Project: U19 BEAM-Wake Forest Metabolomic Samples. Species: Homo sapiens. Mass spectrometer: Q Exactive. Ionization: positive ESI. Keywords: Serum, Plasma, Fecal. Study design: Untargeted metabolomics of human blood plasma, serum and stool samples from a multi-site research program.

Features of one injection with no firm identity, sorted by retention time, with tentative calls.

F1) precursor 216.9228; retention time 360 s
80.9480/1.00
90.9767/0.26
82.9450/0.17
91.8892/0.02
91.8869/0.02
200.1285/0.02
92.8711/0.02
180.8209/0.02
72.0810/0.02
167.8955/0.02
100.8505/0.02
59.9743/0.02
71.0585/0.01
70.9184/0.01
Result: Reads as salt cluster ion (C2O2ClF3Na3+).

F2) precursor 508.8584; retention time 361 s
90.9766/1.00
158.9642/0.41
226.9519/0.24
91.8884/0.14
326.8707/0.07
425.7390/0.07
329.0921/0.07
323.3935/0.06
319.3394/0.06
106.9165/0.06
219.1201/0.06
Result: Reads as inorganic or metal-containing ion.

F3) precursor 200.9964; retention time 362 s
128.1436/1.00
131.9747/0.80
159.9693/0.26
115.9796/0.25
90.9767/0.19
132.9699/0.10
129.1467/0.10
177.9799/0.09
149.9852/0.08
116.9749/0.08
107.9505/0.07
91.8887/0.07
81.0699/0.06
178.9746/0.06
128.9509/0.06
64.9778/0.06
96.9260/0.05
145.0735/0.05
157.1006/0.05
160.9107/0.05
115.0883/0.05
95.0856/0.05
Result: Reads as inorganic or metal-containing ion.

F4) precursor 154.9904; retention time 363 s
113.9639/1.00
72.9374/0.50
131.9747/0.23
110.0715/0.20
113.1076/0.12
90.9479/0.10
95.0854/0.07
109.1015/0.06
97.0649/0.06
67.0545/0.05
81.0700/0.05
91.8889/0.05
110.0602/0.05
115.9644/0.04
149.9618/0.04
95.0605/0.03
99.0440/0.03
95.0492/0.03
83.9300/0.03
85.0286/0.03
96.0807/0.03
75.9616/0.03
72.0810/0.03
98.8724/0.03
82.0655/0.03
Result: Reads as inorganic or metal-containing ion.

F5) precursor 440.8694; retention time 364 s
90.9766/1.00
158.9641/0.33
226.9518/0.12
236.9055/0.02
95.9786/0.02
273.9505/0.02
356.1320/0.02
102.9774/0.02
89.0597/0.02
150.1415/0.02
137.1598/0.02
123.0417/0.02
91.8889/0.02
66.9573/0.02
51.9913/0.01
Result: Reads as inorganic or metal-containing ion.

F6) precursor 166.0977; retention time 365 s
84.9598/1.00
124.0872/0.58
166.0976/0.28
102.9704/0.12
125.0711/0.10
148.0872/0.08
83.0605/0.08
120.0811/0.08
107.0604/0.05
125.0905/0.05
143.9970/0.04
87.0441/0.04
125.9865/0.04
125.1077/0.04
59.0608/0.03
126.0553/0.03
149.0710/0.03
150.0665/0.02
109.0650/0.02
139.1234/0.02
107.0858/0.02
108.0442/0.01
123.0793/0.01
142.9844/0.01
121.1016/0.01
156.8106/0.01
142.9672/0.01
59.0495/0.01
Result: Likely formula C8H11N3O ([M+H]+, ion C8H12N3O+). Much of the strong signal is not assigned to this ion.

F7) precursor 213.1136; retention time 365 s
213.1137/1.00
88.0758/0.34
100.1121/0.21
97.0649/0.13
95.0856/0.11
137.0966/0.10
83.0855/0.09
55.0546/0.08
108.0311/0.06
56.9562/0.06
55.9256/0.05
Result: Tentative composition C12H13N4+. Another ion of the same compound would help confirm this.

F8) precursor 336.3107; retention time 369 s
89.0598/1.00
151.0967/0.76 C6H15O4+
90.9767/0.24
64.9778/0.23
57.0703/0.19 C4H9+
133.0863/0.18
91.8889/0.17
71.0858/0.17 C5H11+
158.9641/0.13
152.0998/0.12
296.1506/0.11
226.9515/0.10
80.9480/0.09
91.8865/0.07
101.0594/0.07 C5H9O2+
295.8421/0.07
254.1992/0.07
135.1361/0.07
59.0496/0.07 C3H7O+
309.9521/0.07
97.0648/0.07 C6H9O+
187.9164/0.06
82.0068/0.06
97.9888/0.06
Result: [M+NH4]+ of C18H38O4; a weak lead is Triethylene Glycol Monododecyl Ether, CCCCCCCCCCCCOCCOCCOCCO or something close to it. Class: Organooxygen compounds. This scan alone may not settle the call.
Structure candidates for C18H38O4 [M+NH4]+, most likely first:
Triethylene Glycol Monododecyl Ether, CCCCCCCCCCCCOCCOCCOCCO, p=0.67
2-[2-[2-(10-methylundecoxy)ethoxy]ethoxy]ethanol, CC(C)CCCCCCCCCOCCOCCOCCO, p=0.05
2-[2-[2-(3-methylundecoxy)ethoxy]ethoxy]ethanol, CCCCCCCCC(C)CCOCCOCCOCCO, p=0.04
2-[2-[2-(9-methylundecoxy)ethoxy]ethoxy]ethanol, CCC(C)CCCCCCCCOCCOCCOCCO, p=0.04
2-[2-[2-(5-methylundecoxy)ethoxy]ethoxy]ethanol, CCCCCCC(C)CCCCOCCOCCOCCO, p=0.03
other, p=0.17
